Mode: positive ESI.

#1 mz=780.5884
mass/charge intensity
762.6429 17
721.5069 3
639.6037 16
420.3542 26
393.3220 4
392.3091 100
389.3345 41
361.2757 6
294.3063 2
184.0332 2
Tentative composition C45H83NO7P+. A better scan would help confirm this. RT = 53.1 min

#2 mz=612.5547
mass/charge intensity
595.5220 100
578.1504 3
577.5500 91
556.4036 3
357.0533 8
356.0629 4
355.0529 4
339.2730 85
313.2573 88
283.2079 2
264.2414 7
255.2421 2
Composition C37H74NO5+; not identified further. A better scan would help confirm this. Much of the strong signal is not assigned to this ion. RT = 53.1 min

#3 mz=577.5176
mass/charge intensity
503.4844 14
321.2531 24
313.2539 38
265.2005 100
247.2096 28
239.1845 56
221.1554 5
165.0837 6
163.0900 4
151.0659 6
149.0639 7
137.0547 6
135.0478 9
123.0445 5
Tentative composition C37H69O4+. A better scan would help confirm this. RT = 53.3 min

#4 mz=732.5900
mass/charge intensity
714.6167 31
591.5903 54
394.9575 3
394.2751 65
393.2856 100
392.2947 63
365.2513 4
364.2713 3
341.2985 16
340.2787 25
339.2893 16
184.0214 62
Composition C41H83NO7P+; not identified further. A better scan would help confirm this. RT = 53.3 min

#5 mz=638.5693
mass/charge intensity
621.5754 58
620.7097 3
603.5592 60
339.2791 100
Tentative composition C39H76NO5+. A better scan would help confirm this. RT = 53.4 min

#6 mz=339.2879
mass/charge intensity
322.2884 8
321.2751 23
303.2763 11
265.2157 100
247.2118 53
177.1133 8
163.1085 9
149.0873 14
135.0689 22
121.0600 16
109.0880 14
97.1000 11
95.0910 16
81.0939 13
Tentative composition C21H39O3+. Much of the strong signal is not assigned to this ion. RT = 53.4 min

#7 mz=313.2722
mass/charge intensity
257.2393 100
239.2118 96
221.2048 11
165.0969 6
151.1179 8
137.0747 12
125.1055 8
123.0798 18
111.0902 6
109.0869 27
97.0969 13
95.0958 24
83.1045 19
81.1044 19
Composition C19H37O3+; not identified further. A better scan would help confirm this. Much of the strong signal is not assigned to this ion. RT = 53.4 min

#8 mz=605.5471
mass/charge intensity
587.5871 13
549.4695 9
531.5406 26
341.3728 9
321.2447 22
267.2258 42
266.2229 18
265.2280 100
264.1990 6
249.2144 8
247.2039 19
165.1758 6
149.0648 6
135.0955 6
Tentative composition C39H73O4+. A better scan would help confirm this. RT = 53.4 min

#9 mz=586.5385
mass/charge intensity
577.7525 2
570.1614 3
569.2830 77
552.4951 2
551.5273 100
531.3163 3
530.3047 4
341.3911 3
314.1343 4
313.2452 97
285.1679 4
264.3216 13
A weak lead: Cer 35:0;O4, C35H71NO5, [M+H]+. Much of the strong signal is not assigned to this ion. RT = 53.5 min

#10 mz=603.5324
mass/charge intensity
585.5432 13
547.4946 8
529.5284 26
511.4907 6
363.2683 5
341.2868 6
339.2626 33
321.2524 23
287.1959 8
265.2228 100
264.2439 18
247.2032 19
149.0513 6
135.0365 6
Tentative composition C39H71O4+. Much of the strong signal is not assigned to this ion. RT = 53.5 min

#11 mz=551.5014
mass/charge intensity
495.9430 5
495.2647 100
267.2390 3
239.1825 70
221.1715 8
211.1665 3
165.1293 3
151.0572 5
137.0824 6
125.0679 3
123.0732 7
Composition C35H67O4+; not identified further. A better scan would help confirm this. Much of the strong signal is not assigned to this ion. RT = 53.5 min

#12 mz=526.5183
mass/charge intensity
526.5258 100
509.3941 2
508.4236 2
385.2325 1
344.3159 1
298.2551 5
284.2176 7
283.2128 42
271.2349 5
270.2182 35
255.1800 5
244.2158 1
Ranked ion formulas (unconfirmed): C33H68NO3+, score 0.54. Top candidate: [M+H]+ of C33H67NO3. RT = 53.6 min

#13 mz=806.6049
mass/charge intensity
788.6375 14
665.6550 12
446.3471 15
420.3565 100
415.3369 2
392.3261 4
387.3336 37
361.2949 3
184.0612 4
Composition C47H85NO7P+; not identified further. A better scan would help confirm this. RT = 53.7 min

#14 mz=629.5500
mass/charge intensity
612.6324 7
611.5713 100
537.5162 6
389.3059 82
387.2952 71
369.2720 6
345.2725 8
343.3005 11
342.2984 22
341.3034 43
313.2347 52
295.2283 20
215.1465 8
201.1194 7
Tentative composition C41H73O4+. A better scan would help confirm this. RT = 53.7 min

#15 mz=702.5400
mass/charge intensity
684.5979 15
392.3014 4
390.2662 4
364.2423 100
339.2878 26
Tentative composition C39H77NO7P+. A better scan would help confirm this. RT = 53.7 min

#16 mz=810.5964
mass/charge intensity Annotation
793.6096 4
792.7028 21
752.5512 6
751.5582 100 C44H80O7P+
750.5730 17
669.6170 36 C45H81O3+
648.6390 10
647.6315 6 C43H83O3+
630.6312 23
629.6229 14 C43H81O2+
628.6109 4
627.6157 16
625.5412 19
184.0035 92
A weak lead: PC 38:4, C46H85NO8P, [M]+. RT = 53.8 min

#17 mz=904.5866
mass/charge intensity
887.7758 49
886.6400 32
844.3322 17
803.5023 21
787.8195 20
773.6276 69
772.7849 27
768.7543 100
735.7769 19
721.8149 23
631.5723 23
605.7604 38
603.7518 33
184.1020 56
Tentative composition C47H87NO13P+. Much of the strong signal is not assigned to this ion. RT = 53.8 min

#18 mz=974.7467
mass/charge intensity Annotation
956.7688 23
949.2903 3
843.7582 4
838.7383 14
812.7944 8
651.6270 4
650.6783 100 C43H88NO2+
632.6590 17
Likely the lipid Hex2Cer 42:1;O2 (C54H103NO13, [M+H]+). A better scan would help confirm this. RT = 54.0 min

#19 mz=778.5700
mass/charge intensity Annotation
760.6058 17
735.6073 6
637.5795 15
420.3235 3
418.3126 5
394.2976 3
393.2781 5 C27H37O2+
392.2851 100
390.2932 7
389.3328 3
387.3022 43
294.2751 2
185.0283 2
184.0322 6
Composition C45H81NO7P+; not identified further. Class: Glycerophospholipids. A better scan would help confirm this. RT = 54.1 min

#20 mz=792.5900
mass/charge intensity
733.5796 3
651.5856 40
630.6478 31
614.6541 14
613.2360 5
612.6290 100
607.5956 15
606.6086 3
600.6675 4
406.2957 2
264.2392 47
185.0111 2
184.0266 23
Tentative composition C46H83NO7P+. A better scan would help confirm this. Much of the strong signal is not assigned to this ion. RT = 54.2 min

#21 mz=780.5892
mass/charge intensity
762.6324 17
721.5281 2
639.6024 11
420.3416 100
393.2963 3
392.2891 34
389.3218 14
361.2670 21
Composition C45H83NO7P+; not identified further. A better scan would help confirm this. RT = 54.2 min

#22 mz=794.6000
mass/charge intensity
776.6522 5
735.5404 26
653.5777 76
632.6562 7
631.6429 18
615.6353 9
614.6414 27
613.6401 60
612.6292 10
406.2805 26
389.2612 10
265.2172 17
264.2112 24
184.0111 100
Composition C46H85NO7P+; not identified further. A better scan would help confirm this. RT = 54.3 min

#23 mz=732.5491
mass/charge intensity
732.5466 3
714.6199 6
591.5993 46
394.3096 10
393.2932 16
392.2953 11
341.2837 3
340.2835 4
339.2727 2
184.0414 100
Tentative composition C40H79NO8P+. A better scan would help confirm this. Much of the strong signal is not assigned to this ion. RT = 54.5 min

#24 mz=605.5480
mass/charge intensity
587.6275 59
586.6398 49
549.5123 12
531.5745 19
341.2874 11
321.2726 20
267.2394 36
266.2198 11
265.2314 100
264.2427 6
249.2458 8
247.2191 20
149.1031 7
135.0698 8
Tentative composition C39H73O4+. A better scan would help confirm this. Much of the strong signal is not assigned to this ion. RT = 54.5 min

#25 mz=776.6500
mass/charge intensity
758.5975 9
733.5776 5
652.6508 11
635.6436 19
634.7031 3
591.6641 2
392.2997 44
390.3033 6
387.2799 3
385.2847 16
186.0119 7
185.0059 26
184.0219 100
Tentative composition C44H91NO7P+. A better scan would help confirm this. Much of the strong signal is not assigned to this ion. RT = 54.6 min

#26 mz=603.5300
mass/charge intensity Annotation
603.5334 81 precursor
265.2524 25 C18H33O+
264.2680 24
149.1321 20 C11H17+
137.1321 14 C10H17+
135.1165 44 C10H15+
123.1165 32 C9H15+
121.1009 46 C9H13+
111.1166 20 C8H15+
109.1009 66 C8H13+
107.0853 17 C8H11+
97.1010 40 C7H13+
95.0854 100 C7H11+
93.0697 17 C7H9+
C39H71O4+; most likely C39H72O5 as [M+H-H2O]+. No structure assigned. Class: Glycerolipids. RT = 54.7 min

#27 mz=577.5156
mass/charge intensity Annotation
577.5180 100 precursor
293.3024 21
292.2993 22
265.2705 52
264.2679 69
239.2363 13 C16H31O+
149.1321 13 C11H17+
135.1165 25 C10H15+
123.1165 25 C9H15+
121.1009 26 C9H13+
111.1166 14 C8H15+
109.1009 47 C8H13+
97.1010 29 C7H13+
95.0854 67 C7H11+
Composition C37H69O4+; not identified further. Class: Glycerolipids. RT = 54.7 min

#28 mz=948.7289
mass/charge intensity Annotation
931.8365 6
930.6112 4
817.7991 12
812.6997 4 C48H94NO8+
786.7554 11 C48H100NO6+
624.6573 100 C45H84+•
606.6865 7
A weak lead: Hex2Cer 40:0;O2, C52H101NO13, [M+H]+. A better scan would help confirm this. RT = 54.8 min

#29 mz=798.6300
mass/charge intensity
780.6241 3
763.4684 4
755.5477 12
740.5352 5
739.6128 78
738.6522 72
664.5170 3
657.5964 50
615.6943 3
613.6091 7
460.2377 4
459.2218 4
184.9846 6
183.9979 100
Tentative composition C46H89NO7P+. A better scan would help confirm this. Much of the strong signal is not assigned to this ion. RT = 54.8 min

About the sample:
Source: Homo sapiens
Mass spectrometer: LTQ Orbitrap Velos
Preparation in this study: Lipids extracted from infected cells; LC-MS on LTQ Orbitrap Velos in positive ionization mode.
Treatment: icSARS-CoV infection
Dose: MOI 5
Material: cells
Method: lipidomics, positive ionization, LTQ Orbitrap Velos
Strain: 2B4
Time: 36 h post-infection
Study: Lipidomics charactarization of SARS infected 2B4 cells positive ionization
Keywords: proteomics
